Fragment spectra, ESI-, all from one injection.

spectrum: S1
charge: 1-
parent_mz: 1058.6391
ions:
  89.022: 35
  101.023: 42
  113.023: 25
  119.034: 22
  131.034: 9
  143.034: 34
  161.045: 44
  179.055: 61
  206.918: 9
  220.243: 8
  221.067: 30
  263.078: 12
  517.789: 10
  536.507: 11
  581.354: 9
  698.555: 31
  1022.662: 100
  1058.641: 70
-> Best ion formula, uncertain: C52H97ClNO18-. This ion alone may not settle the call. RT 471 s. CE 25.

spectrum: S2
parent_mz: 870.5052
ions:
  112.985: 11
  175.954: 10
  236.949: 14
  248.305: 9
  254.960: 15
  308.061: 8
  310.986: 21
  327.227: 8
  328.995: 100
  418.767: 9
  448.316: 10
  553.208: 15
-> Best ion formula, uncertain: C46H78ClNO10P-. This ion alone may not settle the call. RT 476 s. CE 25.

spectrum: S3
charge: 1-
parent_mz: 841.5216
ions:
  281.225: 3
  281.249: 100  # C18H33O2-
  773.534: 29  # C42H78O10P- loss of CHNaO2
  829.752: 3
-> Best ion formula, uncertain: C43H79NaO12P-. RT 465 s. CE 25.

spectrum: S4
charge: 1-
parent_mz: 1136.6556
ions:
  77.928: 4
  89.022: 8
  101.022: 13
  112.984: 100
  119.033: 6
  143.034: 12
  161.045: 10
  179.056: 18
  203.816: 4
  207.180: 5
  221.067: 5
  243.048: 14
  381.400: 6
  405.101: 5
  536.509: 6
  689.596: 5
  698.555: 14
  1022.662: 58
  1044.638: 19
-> Ion formula C54H99NNaO22-; adduct and structure open. This ion alone may not settle the call. RT 471 s. CE 25.

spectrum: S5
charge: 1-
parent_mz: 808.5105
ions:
  78.957: 20
  142.167: 11
  152.995: 45  # C3H6O5P-
  230.001: 19
  241.217: 45  # C15H29O2-
  283.265: 100  # C18H35O2-
  288.293: 71
  301.220: 28
  419.257: 73  # C21H40O6P-
  437.264: 29
  721.480: 53  # C41H70O8P- loss of C3H5NO2
  740.546: 89
-> Ion C44H75NO10P-, likely [M-H]- of C44H76NO10P; structure open. RT 468 s. CE 25.

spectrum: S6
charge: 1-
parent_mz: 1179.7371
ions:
  77.923: 3
  81.943: 3
  87.007: 27
  101.023: 5
  126.055: 5
  131.085: 4
  142.050: 8  # C6H8NO3-
  161.078: 3
  168.066: 5  # C8H10NO3-
  290.055: 6
  290.088: 100  # C11H16NO8-
  347.337: 4
  705.551: 3
  1179.737: 39  # precursor
-> Ion C59H107N2O21-, likely [M-H]- of C59H108N2O21; structure open. RT 469 s. CE 25.
Possible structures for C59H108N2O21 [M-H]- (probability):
- GM3 d18:1/18:0, CCCCCCCCCCCCCC=CC(O)C(COC1OC(CO)C(OC2OC(CO)C(O)C(OC3(C(=O)O)CC(O)C(NC(C)=O)C(C(O)C(O)CO)O3)C2O)C(O)C1O)NC(=O)CCCCCCCCCCCCCCCCC, p=27%
- GM3 d20:1/16:0, CCCCCCCCCCCCCCCC=CC(O)C(COC1OC(CO)C(OC2OC(CO)C(O)C(OC3(C(=O)O)CC(O)C(NC(C)=O)C(C(O)C(O)CO)O3)C2O)C(O)C1O)NC(=O)CCCCCCCCCCCCCCC, p=13%
- CCCCCCCCCCCCCCCCC=CC(O)C(COC1OC(CO)C(OC2OC(CO)C(O)C(OC3(C(=O)O)CC(O)C(NC(C)=O)C(C(O)C(O)CO)O3)C2O)C(O)C1O)NC(=O)CCCCCCCCCCCCCC, p=4%
- CCCCCCCCCCCCCCCCCC=CC(O)C(COC1OC(CO)C(OC2OC(CO)C(O)C(OC3(C(=O)O)CC(O)C(NC(C)=O)C(C(O)C(O)CO)O3)C2O)C(O)C1O)NC(=O)CCCCCCCCCCCCC, p=4%
- CCCCCCCCCCC=CC(O)C(COC1OC(CO)C(OC2OC(CO)C(O)C(OC3(C(=O)O)CC(O)C(NC(C)=O)C(C(O)C(O)CO)O3)C2O)C(O)C1O)NC(=O)CCCCCCCCCCCCCCCCCCCC, p=3%
- other, p=49%

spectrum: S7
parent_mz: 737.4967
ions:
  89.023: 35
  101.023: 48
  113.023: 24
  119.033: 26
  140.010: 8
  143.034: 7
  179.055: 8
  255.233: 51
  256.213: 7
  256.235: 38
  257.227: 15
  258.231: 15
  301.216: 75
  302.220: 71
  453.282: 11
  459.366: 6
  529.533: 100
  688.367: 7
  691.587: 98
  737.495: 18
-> Ion formula C41H71NO8P-; adduct and structure open. The selected precursor is its M+1 isotope peak. The spectrum may be mixed. RT 475 s. CE 25.

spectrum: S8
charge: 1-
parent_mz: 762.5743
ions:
  78.057: 4
  87.006: 5
  89.023: 27
  101.023: 25
  113.023: 12
  119.034: 17
  140.011: 7
  158.118: 5  # C8H16NO2-
  179.055: 8  # C6H11O6-
  196.038: 4
  204.038: 5
  227.201: 15  # C14H27O2-
  229.928: 5
  239.201: 29  # C15H27O2-
  241.218: 25  # C15H29O2-
  244.067: 5  # C6H14NO9-
  253.217: 36  # C16H29O2-
  255.233: 19  # C16H31O2-
  257.227: 25  # C19H29-
  267.233: 24  # C17H31O2-
  279.204: 4
  279.233: 12  # C18H31O2-
  280.250: 5
  281.249: 65  # C18H33O2-
  301.217: 100  # C20H29O2-
  303.232: 16
  310.274: 14  # C19H36NO2-
  478.292: 11
  554.516: 22  # C34H68NO4-
  560.672: 5
  637.972: 5
  638.922: 5
  639.491: 5
  702.507: 43
  716.573: 30
-> Ion C41H80NO11-, likely [M+HCOO]- of C40H79NO9; structure open. The spectrum may be mixed. RT 476 s. CE 25.

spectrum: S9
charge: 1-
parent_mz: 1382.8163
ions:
  87.007: 33
  100.039: 10
  111.151: 8
  223.113: 9  # C16H15O-
  223.154: 9
  224.865: 9
  252.983: 8  # C6H5O11-
  290.088: 100  # C11H16NO8-
  298.155: 10
  598.838: 9
  809.379: 12
  864.076: 10
  933.500: 10
  1091.710: 14  # C57H103O19-
  1382.797: 37
-> Ion C67H120N3O26-, likely [M-H]- of C67H121N3O26; structure open. RT 462 s. CE 25.
Possible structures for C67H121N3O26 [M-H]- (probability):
- GM2 d18:1/18:0, CCCCCCCCCCCCCC=CC(O)C(COC1OC(CO)C(OC2OC(CO)C(OC3OC(CO)C(O)C(O)C3NC(C)=O)C(OC3(C(=O)O)CC(O)C(NC(C)=O)C(C(O)C(O)CO)O3)C2O)C(O)C1O)NC(=O)CCCCCCCCCCCCCCCCC, p=39%
- CCCCCCCCCCCCCC=CC(O)C(COC1OC(CO)C(OC2OC(CO)C(OC3OC(COC4(C(=O)O)CC(O)C(NC(C)=O)C(C(O)C(O)CO)O4)C(O)C(O)C3NC(C)=O)C(O)C2O)C(O)C1O)NC(=O)CCCCCCCCCCCCCCCCC, p=8%
- GM2 d20:1/16:0, CCCCCCCCCCCCCCCC=CC(O)C(COC1OC(CO)C(OC2OC(CO)C(OC3OC(CO)C(O)C(O)C3NC(C)=O)C(OC3(C(=O)O)CC(O)C(NC(C)=O)C(C(O)C(O)CO)O3)C2O)C(O)C1O)NC(=O)CCCCCCCCCCCCCCC, p=4%
- GM2 d18:0/18:1, CCCCCCCCCCCC=CCCCCC(=O)NC(COC1OC(CO)C(OC2OC(CO)C(OC3OC(CO)C(O)C(O)C3NC(C)=O)C(OC3(C(=O)O)CC(O)C(NC(C)=O)C(C(O)C(O)CO)O3)C2O)C(O)C1O)C(O)CCCCCCCCCCCCCCC, p=3%
- GM2 d20:0/16:1, CCCCCCCCCC=CCCCCC(=O)NC(COC1OC(CO)C(OC2OC(CO)C(OC3OC(CO)C(O)C(O)C3NC(C)=O)C(OC3(C(=O)O)CC(O)C(NC(C)=O)C(C(O)C(O)CO)O3)C2O)C(O)C1O)C(O)CCCCCCCCCCCCCCCCC, p=3%
- other, p=43%

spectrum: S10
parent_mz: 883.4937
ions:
  87.040: 26
  102.955: 36
  133.137: 23
  152.995: 38
  241.012: 75
  255.233: 84  # C16H31O2-
  281.249: 100  # C18H33O2-
  283.264: 55  # C18H35O2-
  289.920: 25
  301.218: 34
  419.255: 45
  440.972: 21
  449.704: 21
  581.015: 86
  581.306: 26
  747.515: 91
  852.144: 25
-> Best ion formula, uncertain: C44H75F3O12P-. This ion alone may not settle the call. The spectrum may be mixed. RT 461 s. CE 25.

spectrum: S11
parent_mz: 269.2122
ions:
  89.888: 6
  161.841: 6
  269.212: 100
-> Best ion formula, uncertain: C16H29O3-. This scan alone may not settle the call. RT 476 s. CE 25.

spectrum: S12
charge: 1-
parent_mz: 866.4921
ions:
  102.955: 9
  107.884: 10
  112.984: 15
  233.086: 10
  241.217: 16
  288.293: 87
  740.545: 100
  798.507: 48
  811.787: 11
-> Reads as salt cluster ion (C2H3O4Cl12F3Na13-). RT 475 s. CE 25.

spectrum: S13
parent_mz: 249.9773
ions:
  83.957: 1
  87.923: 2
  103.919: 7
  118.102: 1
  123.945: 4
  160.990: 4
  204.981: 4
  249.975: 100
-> Likely inorganic or metal-containing ion. RT 472 s. CE 25.

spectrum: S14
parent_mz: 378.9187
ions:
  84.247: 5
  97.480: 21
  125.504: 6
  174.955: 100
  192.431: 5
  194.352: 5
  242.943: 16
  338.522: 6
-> Likely inorganic or metal-containing ion. RT 465 s. CE 25.

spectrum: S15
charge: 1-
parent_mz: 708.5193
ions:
  86.897: 20
  91.936: 26
  227.202: 49  # C14H27O2-
  255.232: 100  # C16H31O2-
  330.217: 22
  493.109: 22
  635.312: 29
  648.499: 63  # C35H71NO7P- loss of C2H4O2
-> Tentatively the lipid PC O-28:0 (C36H74NO7P, [M+HCOO]-). RT 464 s. CE 25.

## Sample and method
Organism: Homo sapiens
Mass spectrometer: Thermo Q Exactive Orbitrap
Study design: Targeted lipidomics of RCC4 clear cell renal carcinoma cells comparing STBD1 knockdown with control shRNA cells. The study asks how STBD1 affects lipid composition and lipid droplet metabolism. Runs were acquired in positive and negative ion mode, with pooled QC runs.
Method: negative ion mode
Extract: methanol-chloroform lipid extraction
Medium: DMEM with 10% fetal bovine serum
Material: renal cancer cells
Strain: RCC4
Genotype: STBD1 knockdown (shSTBD1)
Study: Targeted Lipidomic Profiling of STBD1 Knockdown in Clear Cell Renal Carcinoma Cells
